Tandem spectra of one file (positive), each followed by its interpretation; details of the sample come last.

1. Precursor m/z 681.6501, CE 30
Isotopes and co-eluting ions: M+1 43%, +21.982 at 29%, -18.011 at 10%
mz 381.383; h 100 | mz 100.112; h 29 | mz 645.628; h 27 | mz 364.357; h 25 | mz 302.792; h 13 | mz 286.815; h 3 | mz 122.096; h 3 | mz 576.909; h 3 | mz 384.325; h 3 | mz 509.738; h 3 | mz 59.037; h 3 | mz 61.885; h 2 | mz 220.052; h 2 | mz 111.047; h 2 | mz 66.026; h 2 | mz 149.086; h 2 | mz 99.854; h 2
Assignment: Ion formula C42H85N2O4+; adduct and structure open. Observed at 15.5 min.

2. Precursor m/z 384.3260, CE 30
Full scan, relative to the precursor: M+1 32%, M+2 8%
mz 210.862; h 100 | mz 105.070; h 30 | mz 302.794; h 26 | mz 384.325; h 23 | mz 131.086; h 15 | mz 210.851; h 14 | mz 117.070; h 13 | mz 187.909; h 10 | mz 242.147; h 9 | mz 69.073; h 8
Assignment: Ion formula probably C26H42NO+. Some main peaks are unassigned, so the spectrum may be mixed. Observed at 15.5 min.

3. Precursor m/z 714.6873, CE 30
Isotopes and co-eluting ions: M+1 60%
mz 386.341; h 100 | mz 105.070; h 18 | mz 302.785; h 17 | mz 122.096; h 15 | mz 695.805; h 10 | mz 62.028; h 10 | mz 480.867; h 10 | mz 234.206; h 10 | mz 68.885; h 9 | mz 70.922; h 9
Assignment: No formula scored well. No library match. Observed at 15.6 min.

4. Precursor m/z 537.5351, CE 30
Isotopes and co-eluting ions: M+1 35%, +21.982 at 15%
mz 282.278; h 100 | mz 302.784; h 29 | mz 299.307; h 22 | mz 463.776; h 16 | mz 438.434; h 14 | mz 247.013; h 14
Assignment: Ion formula probably C34H69N2O2+. This scan alone may not settle the call. Observed at 15.5 min.

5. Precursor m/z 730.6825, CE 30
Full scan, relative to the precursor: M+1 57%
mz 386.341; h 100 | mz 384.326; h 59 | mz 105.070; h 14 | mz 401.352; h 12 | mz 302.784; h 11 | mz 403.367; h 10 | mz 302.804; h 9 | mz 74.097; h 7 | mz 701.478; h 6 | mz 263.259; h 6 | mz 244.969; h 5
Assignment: Formula candidates: C44H93NO4P+ (69% of fragment height). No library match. Observed at 15.6 min.

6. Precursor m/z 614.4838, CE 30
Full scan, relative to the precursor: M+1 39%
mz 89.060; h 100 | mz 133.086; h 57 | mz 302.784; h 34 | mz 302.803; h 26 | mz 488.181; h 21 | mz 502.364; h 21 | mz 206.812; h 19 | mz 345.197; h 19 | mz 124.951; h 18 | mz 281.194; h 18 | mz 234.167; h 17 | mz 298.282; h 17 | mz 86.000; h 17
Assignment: No formula scored well. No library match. Observed at 15.5 min.

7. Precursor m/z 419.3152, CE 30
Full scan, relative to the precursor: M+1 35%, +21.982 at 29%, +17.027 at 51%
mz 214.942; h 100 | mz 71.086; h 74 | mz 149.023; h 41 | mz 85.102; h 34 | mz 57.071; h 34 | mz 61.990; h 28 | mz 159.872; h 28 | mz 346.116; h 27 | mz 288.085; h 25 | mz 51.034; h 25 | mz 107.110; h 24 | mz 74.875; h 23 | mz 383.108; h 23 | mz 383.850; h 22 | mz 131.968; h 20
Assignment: Ion C26H43O4+, likely [M+H]+ of C26H42O4; structure open. Some main peaks are unassigned, so the spectrum may be mixed. Observed at 15.5 min.

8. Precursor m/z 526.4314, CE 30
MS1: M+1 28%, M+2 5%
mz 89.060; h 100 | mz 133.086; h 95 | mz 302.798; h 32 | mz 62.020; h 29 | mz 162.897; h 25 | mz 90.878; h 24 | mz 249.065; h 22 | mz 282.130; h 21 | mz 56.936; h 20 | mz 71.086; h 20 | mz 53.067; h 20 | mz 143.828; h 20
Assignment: No formula scored well. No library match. Observed at 15.5 min.

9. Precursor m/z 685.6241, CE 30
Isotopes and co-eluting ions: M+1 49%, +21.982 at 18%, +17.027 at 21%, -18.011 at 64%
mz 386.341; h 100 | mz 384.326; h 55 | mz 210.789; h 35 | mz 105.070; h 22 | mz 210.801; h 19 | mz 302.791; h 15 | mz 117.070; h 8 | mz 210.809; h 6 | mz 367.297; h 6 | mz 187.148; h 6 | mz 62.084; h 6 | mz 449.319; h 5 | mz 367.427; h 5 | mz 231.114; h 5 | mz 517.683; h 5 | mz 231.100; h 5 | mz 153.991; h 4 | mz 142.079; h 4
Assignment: No formula scored well. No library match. Observed at 15.5 min.

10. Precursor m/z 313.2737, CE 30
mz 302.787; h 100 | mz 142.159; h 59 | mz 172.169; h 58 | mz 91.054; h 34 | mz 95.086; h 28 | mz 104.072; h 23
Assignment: Ion formula C19H37O3+; adduct and structure open. This scan alone may not settle the call. Some main peaks are unassigned, so the spectrum may be mixed. The spectrum may be mixed. Observed at 15.5 min.

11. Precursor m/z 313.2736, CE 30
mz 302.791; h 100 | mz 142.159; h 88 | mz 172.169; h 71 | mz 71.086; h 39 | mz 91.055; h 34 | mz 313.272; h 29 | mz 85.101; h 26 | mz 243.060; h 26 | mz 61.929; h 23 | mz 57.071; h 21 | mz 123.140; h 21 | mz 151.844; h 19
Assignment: No formula scored well. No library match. The spectrum may be mixed. Observed at 15.6 min.

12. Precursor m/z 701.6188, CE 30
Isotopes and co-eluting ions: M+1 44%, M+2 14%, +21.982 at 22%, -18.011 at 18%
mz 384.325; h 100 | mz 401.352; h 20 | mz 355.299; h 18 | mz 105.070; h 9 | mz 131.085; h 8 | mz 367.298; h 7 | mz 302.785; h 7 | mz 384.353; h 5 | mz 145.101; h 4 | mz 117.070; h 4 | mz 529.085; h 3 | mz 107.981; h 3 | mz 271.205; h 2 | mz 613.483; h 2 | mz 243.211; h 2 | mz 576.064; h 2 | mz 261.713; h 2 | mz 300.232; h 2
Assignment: Ion formula probably C44H81N2O4+. Estimated probability 0.67. Observed at 15.5 min.
Ranked candidates for C44H80N2O4 [M+H]+: CCCCCCC(O)CCCCCCCCCCC(=O)NCc1cccc(CNC(=O)CCCCCCCCCCC(O)CCCCCC)c1, p=49% | other, p=51%
Fragment ions: m/z 131.085 C10H11+ | m/z 105.070 C8H9+

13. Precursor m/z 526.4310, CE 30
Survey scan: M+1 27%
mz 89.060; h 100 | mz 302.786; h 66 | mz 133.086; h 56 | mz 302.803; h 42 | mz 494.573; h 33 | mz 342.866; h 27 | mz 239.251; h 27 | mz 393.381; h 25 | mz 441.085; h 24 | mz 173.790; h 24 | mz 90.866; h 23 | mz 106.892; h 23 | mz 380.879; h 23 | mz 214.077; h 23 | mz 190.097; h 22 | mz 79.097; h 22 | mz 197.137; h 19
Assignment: No formula scored well. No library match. Observed at 15.6 min.

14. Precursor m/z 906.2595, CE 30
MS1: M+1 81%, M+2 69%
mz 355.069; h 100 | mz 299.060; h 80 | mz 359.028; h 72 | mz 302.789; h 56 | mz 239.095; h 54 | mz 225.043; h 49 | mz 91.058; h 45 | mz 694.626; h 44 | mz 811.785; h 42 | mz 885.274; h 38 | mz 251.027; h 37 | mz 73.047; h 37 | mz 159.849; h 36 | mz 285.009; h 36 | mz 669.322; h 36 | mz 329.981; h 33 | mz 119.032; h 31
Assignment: Likely siloxane background ion. This scan alone may not settle the call. Estimated probability 0.93. Observed at 15.5 min.

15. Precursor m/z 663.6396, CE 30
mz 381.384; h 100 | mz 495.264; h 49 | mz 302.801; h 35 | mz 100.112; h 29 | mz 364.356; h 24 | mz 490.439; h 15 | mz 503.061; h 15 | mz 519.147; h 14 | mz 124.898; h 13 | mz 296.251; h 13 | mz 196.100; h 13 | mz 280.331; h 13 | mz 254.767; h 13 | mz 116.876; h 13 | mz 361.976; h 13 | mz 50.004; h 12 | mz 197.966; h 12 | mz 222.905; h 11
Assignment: Ion formula probably C42H83N2O3+. Another ion of the same compound would help confirm this. Some main peaks are unassigned, so the spectrum may be mixed. The spectrum may be mixed. Observed at 15.6 min.

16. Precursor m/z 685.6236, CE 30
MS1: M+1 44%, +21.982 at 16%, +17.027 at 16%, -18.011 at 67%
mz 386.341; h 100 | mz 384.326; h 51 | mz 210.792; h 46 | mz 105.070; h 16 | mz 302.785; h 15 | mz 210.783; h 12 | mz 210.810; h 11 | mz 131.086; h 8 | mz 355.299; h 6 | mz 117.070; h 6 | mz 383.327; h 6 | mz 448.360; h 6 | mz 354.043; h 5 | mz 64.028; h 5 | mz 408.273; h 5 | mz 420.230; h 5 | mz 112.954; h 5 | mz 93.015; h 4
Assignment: No formula scored well. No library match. Observed at 15.6 min.

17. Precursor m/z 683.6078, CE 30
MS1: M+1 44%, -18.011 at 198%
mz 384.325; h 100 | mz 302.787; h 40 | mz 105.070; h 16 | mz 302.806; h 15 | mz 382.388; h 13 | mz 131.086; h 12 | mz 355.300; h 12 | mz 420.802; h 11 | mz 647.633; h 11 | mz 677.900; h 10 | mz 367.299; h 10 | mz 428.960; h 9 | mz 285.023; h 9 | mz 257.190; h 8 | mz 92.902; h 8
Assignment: Neutral losses: HCl to 647.633. No formula scored well. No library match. Observed at 15.6 min.

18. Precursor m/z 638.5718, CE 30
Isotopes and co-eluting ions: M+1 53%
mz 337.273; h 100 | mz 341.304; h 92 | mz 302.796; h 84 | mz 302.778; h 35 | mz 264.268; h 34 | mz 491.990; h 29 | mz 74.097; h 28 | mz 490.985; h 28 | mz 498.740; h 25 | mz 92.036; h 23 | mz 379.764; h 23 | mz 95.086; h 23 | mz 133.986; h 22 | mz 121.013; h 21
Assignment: Ion formula probably C39H76NO5+. Observed at 15.6 min.

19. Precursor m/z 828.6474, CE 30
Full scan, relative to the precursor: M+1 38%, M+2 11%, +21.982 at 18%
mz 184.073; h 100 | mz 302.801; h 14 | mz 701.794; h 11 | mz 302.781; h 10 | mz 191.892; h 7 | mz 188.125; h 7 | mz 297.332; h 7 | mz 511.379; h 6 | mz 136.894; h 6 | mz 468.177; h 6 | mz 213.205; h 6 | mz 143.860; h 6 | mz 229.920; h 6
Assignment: Ion formula probably C47H91NO8P+. Estimated probability 0.74. Observed at 15.5 min.
Fragment ions: m/z 184.073 C5H15NO4P+

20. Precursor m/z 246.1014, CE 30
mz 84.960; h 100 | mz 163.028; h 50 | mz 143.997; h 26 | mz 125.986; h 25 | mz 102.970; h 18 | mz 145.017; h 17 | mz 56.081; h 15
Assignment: Reads as calcium adduct ion (CaC9H20NO4+). Estimated probability 0.85. The spectrum may be mixed. Observed at 15.5 min.

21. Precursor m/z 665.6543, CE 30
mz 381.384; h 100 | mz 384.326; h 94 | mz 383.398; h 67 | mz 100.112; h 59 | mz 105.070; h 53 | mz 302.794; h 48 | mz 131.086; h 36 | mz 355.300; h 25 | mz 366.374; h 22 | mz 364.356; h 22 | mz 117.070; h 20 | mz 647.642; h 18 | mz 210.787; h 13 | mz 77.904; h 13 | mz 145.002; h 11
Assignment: Ion formula probably C42H85N2O3+. Estimated probability 0.61. The spectrum may be mixed. Observed at 15.6 min.
Ranked candidates for C42H84N2O3 [M+H]+: CCCCCCCCCCCCCCCCCC(=O)NCCCCCCNC(=O)CCCCCCCCCCC(O)CCCCCC (in silico), p=15% | other, p=85%
Fragment ions: m/z 381.384 C24H49N2O+ | m/z 366.374 C24H48NO+ | m/z 355.300 C25H39O+ | m/z 131.086 C10H11+ | m/z 117.070 C9H9+ | m/z 105.070 C8H9+ | m/z 100.112 C6H14N+

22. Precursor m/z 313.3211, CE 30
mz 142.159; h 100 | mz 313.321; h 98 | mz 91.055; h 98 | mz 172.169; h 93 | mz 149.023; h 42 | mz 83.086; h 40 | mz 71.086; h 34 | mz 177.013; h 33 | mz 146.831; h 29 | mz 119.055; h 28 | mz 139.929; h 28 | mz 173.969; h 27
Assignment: Ion C19H41N2O+, likely [M+H]+ of C19H40N2O; structure open. Class: Carboxylic acids and derivatives. Estimated probability 0.82. The spectrum may be mixed. Observed at 15.6 min.
Fragment ions: m/z 313.321 C19H41N2O+ precursor | m/z 172.169 C10H22NO+ | m/z 142.159 C9H20N+ | m/z 91.055 C7H7+ | m/z 83.086 C6H11+ | m/z 71.086 C5H11+

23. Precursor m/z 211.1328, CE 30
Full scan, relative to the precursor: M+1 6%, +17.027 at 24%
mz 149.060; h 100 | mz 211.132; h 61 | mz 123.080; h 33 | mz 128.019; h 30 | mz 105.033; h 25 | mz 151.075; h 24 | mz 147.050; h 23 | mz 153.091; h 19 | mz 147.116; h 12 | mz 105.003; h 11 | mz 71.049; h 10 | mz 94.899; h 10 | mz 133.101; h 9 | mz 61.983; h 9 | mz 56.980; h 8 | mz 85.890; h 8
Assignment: Ion C12H19O3+, likely [M+H]+ of C12H18O3; structure open. Estimated probability 0.72. Observed at 15.5 min.
Fragment ions: m/z 211.132 C12H19O3+ precursor | m/z 153.091 C9H13O2+ loss of C3H6O | m/z 151.075 C9H11O2+ loss of C3H8O | m/z 149.060 C9H9O2+ loss of C3H10O | m/z 147.116 C11H15+ loss of CH2O2 + H2O | m/z 133.101 C10H13+ loss of C2H6O3 | m/z 123.080 C8H11O+ loss of C4H8O2 | m/z 105.033 C7H5O+ | m/z 71.049 C4H7O+

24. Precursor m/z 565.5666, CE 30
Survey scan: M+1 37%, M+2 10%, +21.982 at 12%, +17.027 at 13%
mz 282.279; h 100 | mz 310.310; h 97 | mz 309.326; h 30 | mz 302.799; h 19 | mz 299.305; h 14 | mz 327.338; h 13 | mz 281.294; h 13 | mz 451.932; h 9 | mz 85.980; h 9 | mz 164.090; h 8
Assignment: Ion formula probably C36H73N2O2+. This spectrum alone may not be enough to confirm it. Observed at 15.5 min.

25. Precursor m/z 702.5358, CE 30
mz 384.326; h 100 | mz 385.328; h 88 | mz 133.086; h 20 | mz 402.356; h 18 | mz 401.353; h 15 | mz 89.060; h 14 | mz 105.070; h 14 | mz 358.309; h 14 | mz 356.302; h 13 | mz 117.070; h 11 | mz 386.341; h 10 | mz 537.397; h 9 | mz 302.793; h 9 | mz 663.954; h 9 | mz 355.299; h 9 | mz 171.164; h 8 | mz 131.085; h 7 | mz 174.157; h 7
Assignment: No formula scored well. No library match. The spectrum may be mixed. Observed at 15.6 min.

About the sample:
Acquired on: Thermo Q Exactive HF-X Orbitrap
Preparation in this study: Cells treated 24 h, MTBE/methanol lipid extraction with SPLASH LIPIDOMIX internal standard; reversed phase C30 LC, Q Exactive HF-X, polarity switching, MS 200-1400 m/z.
Run type: pooled QC
Method: data-dependent MS2, positive mode
Sample: material: Hep3B Cells; chromatography: Reversed phase; Thermo Accucore C30 (150 x 2.1mm,2.6um)
Data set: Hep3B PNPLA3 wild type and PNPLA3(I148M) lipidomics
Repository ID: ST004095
